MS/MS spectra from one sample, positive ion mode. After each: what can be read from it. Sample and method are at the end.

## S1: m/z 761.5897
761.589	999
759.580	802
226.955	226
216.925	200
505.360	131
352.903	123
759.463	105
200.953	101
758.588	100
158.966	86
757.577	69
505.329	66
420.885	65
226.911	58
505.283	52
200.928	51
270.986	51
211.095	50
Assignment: Best ion formula, uncertain: C42H83NO8P+. What was isolated is the M+1 isotope of that ion. RT 646 s.

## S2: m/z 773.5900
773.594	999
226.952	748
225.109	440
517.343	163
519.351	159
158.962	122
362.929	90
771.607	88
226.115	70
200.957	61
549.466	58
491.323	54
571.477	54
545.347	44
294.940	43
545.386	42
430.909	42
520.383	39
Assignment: Best ion formula, uncertain: C43H83NO8P+. What was isolated is the M+1 isotope of that ion. RT 652 s.

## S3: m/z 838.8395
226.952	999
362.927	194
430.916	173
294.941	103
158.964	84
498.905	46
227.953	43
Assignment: Reads as salt cluster ion (C12H8O20F6Na11+). RT 704 s.

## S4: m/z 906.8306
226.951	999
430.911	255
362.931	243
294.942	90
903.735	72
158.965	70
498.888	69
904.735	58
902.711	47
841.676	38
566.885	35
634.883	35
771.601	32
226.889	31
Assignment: Reads as salt cluster ion (C13H13O26Na14+). A better scan would help confirm this. RT 676 s.

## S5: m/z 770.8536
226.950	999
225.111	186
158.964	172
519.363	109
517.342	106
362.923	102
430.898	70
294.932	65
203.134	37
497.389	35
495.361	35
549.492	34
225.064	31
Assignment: Reads as salt cluster ion (C11H7O18F6Na10+). RT 657 s.

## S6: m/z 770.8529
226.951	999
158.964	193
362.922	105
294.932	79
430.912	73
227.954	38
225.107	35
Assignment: Reads as salt cluster ion (C11H7O18F6Na10+). RT 703 s.

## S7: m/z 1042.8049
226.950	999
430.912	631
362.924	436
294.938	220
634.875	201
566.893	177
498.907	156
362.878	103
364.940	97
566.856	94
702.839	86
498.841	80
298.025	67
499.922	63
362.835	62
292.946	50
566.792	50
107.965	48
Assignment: Reads as salt cluster ion (C15H11O26F6Na14+). RT 708 s.

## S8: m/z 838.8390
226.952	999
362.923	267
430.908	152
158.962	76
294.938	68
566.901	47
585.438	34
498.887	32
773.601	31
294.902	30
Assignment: Reads as salt cluster ion (C12H8O20F6Na11+). RT 671 s.

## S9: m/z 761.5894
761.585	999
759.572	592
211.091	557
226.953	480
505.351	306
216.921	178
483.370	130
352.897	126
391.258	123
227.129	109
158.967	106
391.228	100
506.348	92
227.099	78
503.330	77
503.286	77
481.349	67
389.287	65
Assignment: Best ion formula, uncertain: C42H83NO8P+. What was isolated is the M+1 isotope of that ion. RT 644 s.

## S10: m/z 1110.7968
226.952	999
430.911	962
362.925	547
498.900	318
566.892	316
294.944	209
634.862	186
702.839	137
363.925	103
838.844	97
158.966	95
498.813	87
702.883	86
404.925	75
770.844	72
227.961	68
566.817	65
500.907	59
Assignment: Reads as salt cluster ion (C16H12O28F6Na15+). RT 721 s.

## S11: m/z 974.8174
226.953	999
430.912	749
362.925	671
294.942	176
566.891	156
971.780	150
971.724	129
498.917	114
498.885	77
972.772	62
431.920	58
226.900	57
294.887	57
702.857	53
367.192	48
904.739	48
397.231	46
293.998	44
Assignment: Best ion formula, uncertain: C63H108NO6+. A better scan would help confirm this. Some main peaks are unassigned, so the spectrum may be mixed. RT 703 s.

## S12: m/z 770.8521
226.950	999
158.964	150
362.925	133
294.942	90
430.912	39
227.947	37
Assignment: Reads as salt cluster ion (C11H7O18F6Na10+). RT 708 s.

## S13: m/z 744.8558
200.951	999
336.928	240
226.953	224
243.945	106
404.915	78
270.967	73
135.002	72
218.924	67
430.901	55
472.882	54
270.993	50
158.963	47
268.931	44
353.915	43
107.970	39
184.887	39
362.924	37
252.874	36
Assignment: Reads as salt cluster ion (C8H13O22PNa11+). RT 728 s.

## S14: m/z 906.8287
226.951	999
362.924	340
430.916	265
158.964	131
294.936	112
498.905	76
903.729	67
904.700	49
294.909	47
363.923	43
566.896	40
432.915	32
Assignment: Reads as salt cluster ion (C13H13O26Na14+). RT 708 s.

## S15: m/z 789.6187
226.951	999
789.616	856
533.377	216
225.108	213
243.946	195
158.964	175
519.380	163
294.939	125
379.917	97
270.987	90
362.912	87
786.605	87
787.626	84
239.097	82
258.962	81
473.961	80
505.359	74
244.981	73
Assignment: Best ion formula, uncertain: C44H87NO8P+. What was isolated is the M+1 isotope of that ion. RT 724 s.

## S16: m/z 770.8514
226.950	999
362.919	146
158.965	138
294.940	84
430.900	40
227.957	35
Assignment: Reads as salt cluster ion (C11H7O18F6Na10+). RT 709 s.

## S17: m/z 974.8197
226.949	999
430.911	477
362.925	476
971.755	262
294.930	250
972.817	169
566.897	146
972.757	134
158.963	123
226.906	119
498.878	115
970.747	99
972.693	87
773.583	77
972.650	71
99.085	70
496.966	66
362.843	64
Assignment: Best ion formula, uncertain: C63H108NO6+. A better scan would help confirm this. Some main peaks are unassigned, so the spectrum may be mixed. RT 651 s.

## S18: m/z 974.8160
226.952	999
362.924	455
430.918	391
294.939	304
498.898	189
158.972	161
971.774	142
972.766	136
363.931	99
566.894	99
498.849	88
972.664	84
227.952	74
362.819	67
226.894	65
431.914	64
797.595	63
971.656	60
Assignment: Best ion formula, uncertain: C63H108NO6+. A better scan would help confirm this. Some main peaks are unassigned, so the spectrum may be mixed. RT 665 s.

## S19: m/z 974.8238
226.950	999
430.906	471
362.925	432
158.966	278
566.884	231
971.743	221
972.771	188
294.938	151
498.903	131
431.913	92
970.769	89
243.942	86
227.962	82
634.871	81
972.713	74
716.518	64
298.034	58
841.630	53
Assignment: Best ion formula, uncertain: C63H108NO6+. A better scan would help confirm this. Some main peaks are unassigned, so the spectrum may be mixed. RT 672 s.

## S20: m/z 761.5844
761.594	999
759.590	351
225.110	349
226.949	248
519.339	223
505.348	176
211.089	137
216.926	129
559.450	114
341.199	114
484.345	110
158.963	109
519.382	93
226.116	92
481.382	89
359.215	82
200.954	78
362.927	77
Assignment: Best ion formula, uncertain: C42H83NO8P+. What was isolated is the M+1 isotope of that ion. RT 675 s.

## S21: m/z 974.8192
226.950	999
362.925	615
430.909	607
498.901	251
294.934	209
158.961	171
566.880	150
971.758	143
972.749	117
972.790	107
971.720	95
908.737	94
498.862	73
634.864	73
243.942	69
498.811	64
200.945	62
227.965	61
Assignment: Reads as salt cluster ion (C14H14O28Na15+). RT 674 s.

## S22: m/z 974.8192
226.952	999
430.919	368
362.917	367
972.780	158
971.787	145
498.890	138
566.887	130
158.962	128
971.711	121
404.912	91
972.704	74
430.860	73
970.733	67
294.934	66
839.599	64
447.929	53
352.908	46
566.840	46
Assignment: Best ion formula, uncertain: C63H108NO6+. A better scan would help confirm this. Some main peaks are unassigned, so the spectrum may be mixed. RT 642 s.

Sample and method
Source given for the study: animalia
Acquired on: maXis
Preparation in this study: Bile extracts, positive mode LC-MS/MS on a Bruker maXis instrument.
Material: bile
Method: positive mode LC-MS/MS, maXis
Dataset: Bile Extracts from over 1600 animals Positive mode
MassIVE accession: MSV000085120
